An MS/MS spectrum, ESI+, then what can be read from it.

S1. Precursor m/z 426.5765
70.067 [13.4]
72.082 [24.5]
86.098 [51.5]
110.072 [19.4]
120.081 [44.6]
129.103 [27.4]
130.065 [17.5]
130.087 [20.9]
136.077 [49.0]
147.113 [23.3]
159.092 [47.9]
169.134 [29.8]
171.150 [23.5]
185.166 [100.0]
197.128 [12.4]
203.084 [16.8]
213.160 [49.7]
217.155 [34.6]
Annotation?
Low-mass fragments fit 171.150 C9H19N2O+, 147.113 C6H15N2O2+, 130.087 C6H12NO2+. Elutes at 197 s.

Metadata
Source: Mus musculus
Acquired on: impact
Study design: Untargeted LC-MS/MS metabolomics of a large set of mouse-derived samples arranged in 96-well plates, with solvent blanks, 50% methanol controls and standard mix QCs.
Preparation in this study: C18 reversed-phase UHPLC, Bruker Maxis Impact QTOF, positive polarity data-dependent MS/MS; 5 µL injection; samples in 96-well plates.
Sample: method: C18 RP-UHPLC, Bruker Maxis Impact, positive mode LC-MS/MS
